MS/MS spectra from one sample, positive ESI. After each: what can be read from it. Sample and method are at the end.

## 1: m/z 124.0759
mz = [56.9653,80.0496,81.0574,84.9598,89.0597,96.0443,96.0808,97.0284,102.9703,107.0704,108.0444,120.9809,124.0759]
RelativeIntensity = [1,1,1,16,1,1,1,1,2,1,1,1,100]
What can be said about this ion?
The ion is C7H10NO+. This scan alone may not settle the call. Observed at 21 s.

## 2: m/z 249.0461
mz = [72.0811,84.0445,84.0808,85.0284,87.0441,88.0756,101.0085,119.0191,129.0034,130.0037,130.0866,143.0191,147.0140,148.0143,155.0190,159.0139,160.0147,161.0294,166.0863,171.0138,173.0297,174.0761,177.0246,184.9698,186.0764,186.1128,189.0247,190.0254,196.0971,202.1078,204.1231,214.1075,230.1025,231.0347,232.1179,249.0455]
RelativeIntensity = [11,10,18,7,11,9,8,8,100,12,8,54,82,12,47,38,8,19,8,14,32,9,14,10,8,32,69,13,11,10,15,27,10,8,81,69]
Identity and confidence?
Mass differences fit C2H4O2 to 189.0247. No confident formula. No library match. Observed at 17 s.

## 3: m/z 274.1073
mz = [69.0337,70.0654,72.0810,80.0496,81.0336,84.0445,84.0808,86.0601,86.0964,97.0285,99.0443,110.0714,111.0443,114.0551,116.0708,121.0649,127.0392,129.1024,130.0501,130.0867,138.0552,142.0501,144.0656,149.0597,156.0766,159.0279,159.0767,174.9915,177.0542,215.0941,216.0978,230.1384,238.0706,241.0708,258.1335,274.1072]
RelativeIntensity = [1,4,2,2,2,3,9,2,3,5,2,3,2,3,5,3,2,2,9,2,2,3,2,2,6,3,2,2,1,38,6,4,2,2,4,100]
label = ["","C4H8N+","C4H10N+","C5H6N+","C5H5O+","C4H6NO+","C5H10N+","C4H8NO+","","C5H5O2+","C5H7O2+","","C6H7O2+","C5H8NO2+","C5H10NO2+","C8H9O+","C6H7O3+","","C5H8NO3+","","C7H8NO2+","C6H8NO3+","C6H10NO3+","C9H9O2+","","","","","","C13H13NO2+•","","","","","","precursor"]
Best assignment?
Tentative composition C15H16NO4+. This scan alone may not settle the call. Observed at 22 s.

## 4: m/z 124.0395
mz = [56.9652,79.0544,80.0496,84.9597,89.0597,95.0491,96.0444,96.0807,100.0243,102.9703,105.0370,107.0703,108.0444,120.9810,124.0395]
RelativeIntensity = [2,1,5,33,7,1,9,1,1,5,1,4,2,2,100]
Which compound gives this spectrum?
[M+H]+ of C6H5NO2, probably nicotinic acid, O=C(O)c1cccnc1. Observed at 19 s.

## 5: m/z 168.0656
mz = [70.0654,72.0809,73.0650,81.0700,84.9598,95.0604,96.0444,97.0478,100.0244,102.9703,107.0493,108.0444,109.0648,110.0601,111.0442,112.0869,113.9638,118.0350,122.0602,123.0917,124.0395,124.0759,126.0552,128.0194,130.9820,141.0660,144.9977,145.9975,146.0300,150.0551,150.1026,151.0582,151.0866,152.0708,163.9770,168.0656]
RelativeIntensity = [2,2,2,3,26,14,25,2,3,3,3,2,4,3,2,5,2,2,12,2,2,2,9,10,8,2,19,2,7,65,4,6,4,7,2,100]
label = ["","","","C6H9+ (loss of C2HNO3)","","","C5H6NO+ (loss of C3H4O2)","","","","","","C7H9O+ (loss of CHNO2)","C6H8NO+ (loss of C2H2O2)","","","","","C7H8NO+ (loss of CH2O2)","","","","C6H8NO2+ (loss of C2H2O)","","","","","","","C8H8NO2+ (loss of H2O)","","","","","","precursor"]
What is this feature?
Likely formula C8H9NO3 ([M+H]+, ion C8H10NO3+). Observed at 19 s.

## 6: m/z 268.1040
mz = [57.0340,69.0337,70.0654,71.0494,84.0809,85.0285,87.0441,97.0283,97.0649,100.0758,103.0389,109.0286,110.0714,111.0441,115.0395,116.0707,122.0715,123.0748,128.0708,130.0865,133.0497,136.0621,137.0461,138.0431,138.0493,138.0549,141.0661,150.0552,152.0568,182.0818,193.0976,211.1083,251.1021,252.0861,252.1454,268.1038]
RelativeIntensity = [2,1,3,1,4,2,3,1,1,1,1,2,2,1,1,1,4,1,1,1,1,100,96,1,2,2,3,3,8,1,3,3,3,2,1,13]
label = ["","","","","C5H10N+","","","","","","","","","","","","","","","","","C5H6N5+","C5H5N4O+","","","","","","C5H6N5O+","","","","","","","precursor"]
Which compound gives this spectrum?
Tentatively Adenosine, Nc1ncnc2c1ncn2C1OC(CO)C(O)C1O (C10H13N5O4, [M+H]+). Observed at 22 s.
Structure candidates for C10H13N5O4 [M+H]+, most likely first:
  Adenosine, Nc1ncnc2c1ncn2C1OC(CO)C(O)C1O (0.69)
  not listed (0.31)

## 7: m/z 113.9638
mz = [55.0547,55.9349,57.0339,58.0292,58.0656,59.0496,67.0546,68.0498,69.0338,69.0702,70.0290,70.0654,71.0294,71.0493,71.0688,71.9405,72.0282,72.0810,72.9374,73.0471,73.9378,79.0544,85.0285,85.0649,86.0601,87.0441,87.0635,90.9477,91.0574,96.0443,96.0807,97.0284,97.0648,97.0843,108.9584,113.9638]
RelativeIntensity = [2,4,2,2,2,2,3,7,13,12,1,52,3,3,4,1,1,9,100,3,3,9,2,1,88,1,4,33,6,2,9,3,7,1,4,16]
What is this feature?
Probably not a sample metabolite as such: iron adduct ion, FeC2H4NO+. Observed at 21 s.

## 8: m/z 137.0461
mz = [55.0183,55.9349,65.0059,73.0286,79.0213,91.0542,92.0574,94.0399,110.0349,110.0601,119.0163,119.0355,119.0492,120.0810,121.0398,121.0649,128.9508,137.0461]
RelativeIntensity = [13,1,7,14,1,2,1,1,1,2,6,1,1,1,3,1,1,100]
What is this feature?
The ion is C5H5N4O+. Observed at 19 s.

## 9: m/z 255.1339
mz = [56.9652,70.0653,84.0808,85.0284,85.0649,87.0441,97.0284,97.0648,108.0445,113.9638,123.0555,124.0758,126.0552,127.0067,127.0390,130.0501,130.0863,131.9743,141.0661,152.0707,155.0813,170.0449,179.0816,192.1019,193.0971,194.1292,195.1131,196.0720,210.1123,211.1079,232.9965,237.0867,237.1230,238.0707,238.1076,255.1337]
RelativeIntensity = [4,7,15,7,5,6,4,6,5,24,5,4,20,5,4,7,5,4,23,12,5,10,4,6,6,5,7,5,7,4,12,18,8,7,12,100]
label = ["","C4H8N+","C5H10N+","C4H5O2+","C5H9O+","C4H7O2+","C5H5O2+","C6H9O+","C6H6NO+","","C6H7N2O+","C7H10NO+","C6H8NO2+","","C6H7O3+","C5H8NO3+","C6H12NO2+","","C6H9N2O2+","C8H10NO2+","C7H11N2O2+","C7H8NO4+ (loss of C5H11N)","C9H11N2O2+ (loss of C3H8O2)","C11H14NO2+ (loss of CH5NO2)","C10H13N2O2+ (loss of C2H6O2)","","C10H15N2O2+ (loss of C2H4O2)","","C11H16NO3+ (loss of CH3NO)","C10H15N2O3+ (loss of C2H4O)","","","C12H17N2O3+ (loss of H2O)","","C12H16NO4+ (loss of NH3)","precursor"]
Identity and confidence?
The ion is C12H19N2O4+. Observed at 21 s.

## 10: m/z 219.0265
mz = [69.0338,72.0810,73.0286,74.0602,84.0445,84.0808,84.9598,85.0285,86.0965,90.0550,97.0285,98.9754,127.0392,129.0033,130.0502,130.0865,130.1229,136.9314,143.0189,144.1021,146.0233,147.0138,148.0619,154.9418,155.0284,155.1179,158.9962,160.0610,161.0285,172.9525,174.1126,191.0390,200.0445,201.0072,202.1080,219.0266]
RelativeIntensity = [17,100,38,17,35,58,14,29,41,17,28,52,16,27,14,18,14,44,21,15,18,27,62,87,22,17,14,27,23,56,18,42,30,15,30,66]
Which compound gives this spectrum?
Small ions: 130.0502 C5H8NO3+, 127.0392 C6H7O3+, 97.0285 C5H5O2+, 90.0550 C3H8NO2+, 85.0285 C4H5O2+, 84.0445 C4H6NO+, 74.0602 C3H8NO+, 73.0286 C3H5O2+, 69.0338 C4H5O+. Commonly read as 84.0445 (glutamate or glutamine fragment), though other structures fit. No confident formula. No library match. Observed at 16 s.

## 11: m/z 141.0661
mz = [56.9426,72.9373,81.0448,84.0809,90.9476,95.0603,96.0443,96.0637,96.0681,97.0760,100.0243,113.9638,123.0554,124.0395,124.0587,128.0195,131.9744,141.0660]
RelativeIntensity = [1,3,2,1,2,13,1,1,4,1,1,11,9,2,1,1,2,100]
label = ["","","C4H5N2+ (loss of C2H4O2)","","","C5H7N2+ (loss of CH2O2)","C5H6NO+ (loss of CH3NO)","","","C5H9N2+ (loss of CO2)","","","C6H7N2O+ (loss of H2O)","C6H6NO2+ (loss of NH3)","","","","precursor"]
What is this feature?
Tentative composition C6H9N2O2+. Observed at 17 s.
Structure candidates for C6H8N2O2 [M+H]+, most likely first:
  imidazole propionate, O=C(O)CCc1c[nH]cn1 (0.16)
  not listed (0.84)

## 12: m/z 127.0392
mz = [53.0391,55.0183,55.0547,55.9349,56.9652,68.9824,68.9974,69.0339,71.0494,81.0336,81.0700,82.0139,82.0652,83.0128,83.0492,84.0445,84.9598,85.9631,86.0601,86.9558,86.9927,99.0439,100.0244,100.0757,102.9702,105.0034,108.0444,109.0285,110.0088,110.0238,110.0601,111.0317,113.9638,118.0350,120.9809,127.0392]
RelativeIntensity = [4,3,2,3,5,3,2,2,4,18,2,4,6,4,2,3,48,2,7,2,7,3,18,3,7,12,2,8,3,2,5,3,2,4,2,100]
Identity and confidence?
The ion is C6H7O3+. This scan alone may not settle the call. Observed at 22 s.

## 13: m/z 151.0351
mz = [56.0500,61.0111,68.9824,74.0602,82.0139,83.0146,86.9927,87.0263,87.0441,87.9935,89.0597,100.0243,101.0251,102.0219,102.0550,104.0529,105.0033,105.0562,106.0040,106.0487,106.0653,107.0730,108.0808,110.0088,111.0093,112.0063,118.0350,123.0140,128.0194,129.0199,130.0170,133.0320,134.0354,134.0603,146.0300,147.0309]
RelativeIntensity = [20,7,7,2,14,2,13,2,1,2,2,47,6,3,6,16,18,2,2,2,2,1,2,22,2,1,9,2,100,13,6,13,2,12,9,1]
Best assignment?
Probably not a sample metabolite as such: magnesium adduct ion, MgC5H7N2O2+. This scan alone may not settle the call. Observed at 18 s.

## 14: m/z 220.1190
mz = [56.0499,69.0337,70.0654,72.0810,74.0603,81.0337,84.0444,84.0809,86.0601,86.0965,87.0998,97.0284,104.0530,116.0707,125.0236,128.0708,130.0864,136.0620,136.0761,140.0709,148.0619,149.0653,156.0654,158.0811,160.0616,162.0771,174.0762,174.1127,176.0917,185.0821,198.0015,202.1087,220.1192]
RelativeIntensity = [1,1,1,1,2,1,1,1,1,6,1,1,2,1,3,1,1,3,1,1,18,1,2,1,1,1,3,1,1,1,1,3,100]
label = ["C3H6N+","","","C4H10N+","C3H8NO+","C5H5O+","C4H6NO+","C5H10N+","C4H8NO+","","","","","","","","","C5H6N5+ protonated adenine","","","C6H6N5+ (*CNc1nc[nH]c2ncnc1-2)","","","","C7H6N5+ (loss of C3H8O)","","","","","C10H9N4+ (loss of H2O + NH3)","","C10H12N5+ (loss of H2O)","precursor"]
What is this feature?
[M+H]+ of C10H13N5O, probably Zeatin, CC(=CCNc1nc[nH]c2ncnc1-2)CO. Likely class: Imidazopyrimidines. Observed at 19 s.
Structure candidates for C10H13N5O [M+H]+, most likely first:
  Zeatin, CC(=CCNc1nc[nH]c2ncnc1-2)CO (0.82)
  not listed (0.18)

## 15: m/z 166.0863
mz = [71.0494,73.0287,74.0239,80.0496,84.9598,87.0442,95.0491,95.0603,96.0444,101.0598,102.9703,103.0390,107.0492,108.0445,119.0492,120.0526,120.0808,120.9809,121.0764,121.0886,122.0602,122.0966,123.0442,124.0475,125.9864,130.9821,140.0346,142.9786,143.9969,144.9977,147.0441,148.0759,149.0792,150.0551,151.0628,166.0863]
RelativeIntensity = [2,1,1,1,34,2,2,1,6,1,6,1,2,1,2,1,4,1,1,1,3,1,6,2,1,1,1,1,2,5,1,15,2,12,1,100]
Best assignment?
The ion is C9H12NO2+. Observed at 20 s.

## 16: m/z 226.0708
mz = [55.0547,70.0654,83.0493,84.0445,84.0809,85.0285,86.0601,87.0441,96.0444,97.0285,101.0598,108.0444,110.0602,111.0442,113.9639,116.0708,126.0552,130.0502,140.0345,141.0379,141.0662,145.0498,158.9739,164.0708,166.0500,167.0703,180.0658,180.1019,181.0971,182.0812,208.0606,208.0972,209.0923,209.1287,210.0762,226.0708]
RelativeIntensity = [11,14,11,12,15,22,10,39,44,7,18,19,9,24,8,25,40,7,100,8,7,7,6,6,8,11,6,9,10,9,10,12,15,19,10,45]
label = ["C4H7+","C4H8N+","C5H7O+","C4H6NO+","","C4H5O2+","C4H8NO+","C4H7O2+","C5H6NO+","C5H5O2+","C5H9O2+","C6H6NO+","C6H8NO+","C6H7O2+","","","C6H8NO2+","C5H8NO3+ (loss of C5H4O2)","C6H6NO3+ (loss of C4H6O2)","","","C6H9O4+ (loss of C4H3NO)","","C9H10NO2+ (loss of CH2O3)","C8H8NO3+ (loss of C2H4O2)","C9H11O3+ (loss of CHNO2)","C9H10NO3+ (loss of CH2O2)","","","C9H12NO3+ (loss of CO2)","C10H10NO4+ (loss of H2O)","","","","","precursor"]
What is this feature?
Likely formula C10H11NO5 ([M+H]+, ion C10H12NO5+). This scan alone may not settle the call. Observed at 20 s.

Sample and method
Organism or sample type: Homo sapiens
Instrument: Q Exactive
Study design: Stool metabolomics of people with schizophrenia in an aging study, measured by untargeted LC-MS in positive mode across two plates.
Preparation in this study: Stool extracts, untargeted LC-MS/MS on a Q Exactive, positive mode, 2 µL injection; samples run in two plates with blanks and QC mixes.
Method: positive mode, Q Exactive
Material: stool
Clinical group: schizophrenia
Project: Schizophrenia and aging study
